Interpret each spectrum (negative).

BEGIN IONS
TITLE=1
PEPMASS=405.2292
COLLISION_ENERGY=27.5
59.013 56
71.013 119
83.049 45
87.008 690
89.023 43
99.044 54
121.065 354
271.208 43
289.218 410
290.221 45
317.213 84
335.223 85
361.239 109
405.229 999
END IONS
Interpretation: Ion formula probably C23H33O6-.

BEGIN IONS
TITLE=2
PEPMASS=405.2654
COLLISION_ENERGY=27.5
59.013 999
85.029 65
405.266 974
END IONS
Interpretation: C24H37O5-; most likely C24H38O5 as [M-H]-. No structure assigned.

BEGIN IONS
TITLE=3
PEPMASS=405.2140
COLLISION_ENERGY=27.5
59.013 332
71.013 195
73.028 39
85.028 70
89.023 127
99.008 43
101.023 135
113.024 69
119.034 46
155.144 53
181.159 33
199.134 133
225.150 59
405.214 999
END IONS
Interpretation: Ranked ion formulas (unconfirmed): C20H29N4O5- (score 0.50, explains 97%). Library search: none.

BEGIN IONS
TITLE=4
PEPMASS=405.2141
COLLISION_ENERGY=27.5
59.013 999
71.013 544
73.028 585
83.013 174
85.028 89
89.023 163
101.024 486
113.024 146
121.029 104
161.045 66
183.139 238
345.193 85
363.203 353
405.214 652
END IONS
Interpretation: Neutral losses: C2H2O to 363.203. Ranked ion formulas (unconfirmed): C20H29N4O5- (score 0.15, explains 84%). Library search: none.

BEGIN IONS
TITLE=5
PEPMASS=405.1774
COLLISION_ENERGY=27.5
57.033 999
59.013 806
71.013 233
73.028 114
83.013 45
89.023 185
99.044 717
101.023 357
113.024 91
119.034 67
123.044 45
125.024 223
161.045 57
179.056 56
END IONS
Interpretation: Ranked ion formulas (unconfirmed): C20H26FN4O2S- (score 0.77, explains 98%); C19H25N4O6- (score 0.08, explains 96%). If right, neutral C20H27FN4O2S, [M-H]-. Under C20H26FN4O2S-: fragment formulas: 179.056 C7H12FO2S-, 161.045 C7H10FOS-, 119.034 C5H8FS-. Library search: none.

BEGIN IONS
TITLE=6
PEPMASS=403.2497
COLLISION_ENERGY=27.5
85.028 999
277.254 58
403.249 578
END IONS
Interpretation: Ion formula probably C24H35O5-.

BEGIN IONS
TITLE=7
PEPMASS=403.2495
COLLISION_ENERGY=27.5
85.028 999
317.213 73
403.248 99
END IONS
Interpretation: Ion formula probably C24H35O5-.

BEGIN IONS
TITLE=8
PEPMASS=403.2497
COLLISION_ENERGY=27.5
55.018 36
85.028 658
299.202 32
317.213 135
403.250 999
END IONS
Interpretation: Ion formula probably C24H35O5-.

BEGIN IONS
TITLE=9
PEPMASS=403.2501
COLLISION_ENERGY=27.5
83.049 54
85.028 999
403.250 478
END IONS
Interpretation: Ion formula probably C24H35O5-.

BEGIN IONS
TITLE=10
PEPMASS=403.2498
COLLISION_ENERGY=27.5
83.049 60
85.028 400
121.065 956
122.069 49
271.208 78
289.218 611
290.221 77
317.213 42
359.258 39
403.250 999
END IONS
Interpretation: Ion formula probably C24H35O5-.

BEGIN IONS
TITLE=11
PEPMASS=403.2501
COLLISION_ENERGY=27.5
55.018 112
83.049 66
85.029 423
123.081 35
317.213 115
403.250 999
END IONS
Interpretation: Ion formula probably C24H35O5-.

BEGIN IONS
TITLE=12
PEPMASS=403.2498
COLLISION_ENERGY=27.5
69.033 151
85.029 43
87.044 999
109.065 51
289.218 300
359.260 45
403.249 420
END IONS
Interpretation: Ion formula probably C24H35O5-.

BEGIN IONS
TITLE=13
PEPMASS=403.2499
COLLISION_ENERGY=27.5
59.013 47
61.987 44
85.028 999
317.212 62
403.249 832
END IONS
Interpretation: Ion formula probably C24H35O5-.

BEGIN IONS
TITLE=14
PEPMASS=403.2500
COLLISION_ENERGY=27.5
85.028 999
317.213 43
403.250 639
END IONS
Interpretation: Ion formula probably C24H35O5-.

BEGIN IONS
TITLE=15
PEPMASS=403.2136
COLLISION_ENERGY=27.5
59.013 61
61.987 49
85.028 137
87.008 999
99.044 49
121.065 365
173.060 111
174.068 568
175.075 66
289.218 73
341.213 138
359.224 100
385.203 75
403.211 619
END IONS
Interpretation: Ranked ion formulas (unconfirmed): C24H27N4O2- (score 0.26, explains 86%). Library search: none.

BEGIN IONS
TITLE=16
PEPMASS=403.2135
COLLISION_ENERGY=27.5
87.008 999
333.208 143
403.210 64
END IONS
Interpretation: Ion formula probably C23H31O6-.

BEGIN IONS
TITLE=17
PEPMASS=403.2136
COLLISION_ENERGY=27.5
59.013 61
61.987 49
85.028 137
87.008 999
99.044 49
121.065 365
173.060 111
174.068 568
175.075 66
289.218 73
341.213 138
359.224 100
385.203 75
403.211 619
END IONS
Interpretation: Ranked ion formulas (unconfirmed): C24H27N4O2- (score 0.26, explains 86%). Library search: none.

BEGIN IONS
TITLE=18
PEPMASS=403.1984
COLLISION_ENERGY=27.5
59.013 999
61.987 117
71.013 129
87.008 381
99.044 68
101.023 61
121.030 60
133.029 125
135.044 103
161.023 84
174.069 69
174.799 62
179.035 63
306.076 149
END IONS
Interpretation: Ion formula probably C19H31O9-.

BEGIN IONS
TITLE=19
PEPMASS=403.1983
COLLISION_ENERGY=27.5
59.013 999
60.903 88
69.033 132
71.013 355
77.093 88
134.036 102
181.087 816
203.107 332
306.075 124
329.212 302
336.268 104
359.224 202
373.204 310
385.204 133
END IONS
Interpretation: Ranked ion formulas (unconfirmed): C20H27N4O5- (score 0.21, explains 62%). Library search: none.

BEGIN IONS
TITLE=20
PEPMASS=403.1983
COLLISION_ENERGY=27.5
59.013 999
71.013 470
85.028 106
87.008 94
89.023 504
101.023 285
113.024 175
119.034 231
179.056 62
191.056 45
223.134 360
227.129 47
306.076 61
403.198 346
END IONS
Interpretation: Ranked ion formulas (unconfirmed): C20H27N4O5- (score 0.26, explains 91%). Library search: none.

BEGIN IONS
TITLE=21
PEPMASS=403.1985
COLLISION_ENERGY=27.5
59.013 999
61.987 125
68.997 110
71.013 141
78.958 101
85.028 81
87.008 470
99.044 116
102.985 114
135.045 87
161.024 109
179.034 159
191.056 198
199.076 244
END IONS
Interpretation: Ion formula probably C19H31O9-.

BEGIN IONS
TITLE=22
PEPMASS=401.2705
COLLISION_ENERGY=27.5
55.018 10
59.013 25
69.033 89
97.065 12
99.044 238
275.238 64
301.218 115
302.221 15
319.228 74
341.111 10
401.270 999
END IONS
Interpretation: Ion formula C25H37O4-; adduct and structure open.

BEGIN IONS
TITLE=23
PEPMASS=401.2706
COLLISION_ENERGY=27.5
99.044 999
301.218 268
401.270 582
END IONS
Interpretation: Ion formula C25H37O4-; adduct and structure open.

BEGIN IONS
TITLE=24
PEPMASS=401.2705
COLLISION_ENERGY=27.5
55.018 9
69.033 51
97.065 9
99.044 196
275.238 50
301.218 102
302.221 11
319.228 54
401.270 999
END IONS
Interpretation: Ion formula C25H37O4-; adduct and structure open.

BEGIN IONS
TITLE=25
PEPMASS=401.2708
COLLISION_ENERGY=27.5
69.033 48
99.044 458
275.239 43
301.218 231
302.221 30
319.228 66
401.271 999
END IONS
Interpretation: Ion formula C25H37O4-; adduct and structure open.

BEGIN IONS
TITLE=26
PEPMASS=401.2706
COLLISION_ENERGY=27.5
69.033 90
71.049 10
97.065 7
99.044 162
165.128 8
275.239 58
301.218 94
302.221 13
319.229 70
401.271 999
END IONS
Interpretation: Ion formula C25H37O4-; adduct and structure open.

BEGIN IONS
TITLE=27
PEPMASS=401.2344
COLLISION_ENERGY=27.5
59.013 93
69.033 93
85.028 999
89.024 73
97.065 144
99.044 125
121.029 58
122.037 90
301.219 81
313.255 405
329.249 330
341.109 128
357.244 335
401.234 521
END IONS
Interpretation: Neutral losses: CO2 to 357.244. Small ions: 122.037 C5H4N3O-. Formula: undetermined. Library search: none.

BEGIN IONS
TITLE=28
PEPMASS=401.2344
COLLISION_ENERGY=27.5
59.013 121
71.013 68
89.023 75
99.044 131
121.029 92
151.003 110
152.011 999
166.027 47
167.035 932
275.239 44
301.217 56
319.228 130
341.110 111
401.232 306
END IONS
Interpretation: Ion formula probably C24H33O5-.
Peaks:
  m/z 401.232 C24H33O5- precursor
  m/z 319.228 C20H31O3- loss of C4H2O2
  m/z 301.217 C20H29O2-
  m/z 167.035 C8H7O4-
  m/z 152.011 C7H4O4-•

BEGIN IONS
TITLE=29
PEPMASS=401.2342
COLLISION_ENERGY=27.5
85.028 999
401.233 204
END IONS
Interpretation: C24H33O5-; most likely C24H34O5 as [M-H]-. No structure assigned.

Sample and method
Study organism: Solidago canadensis
Acquired on: Q Exactive
Study: Reference metabolome of Solidago canadensis, several tissues, redundant spectra removed
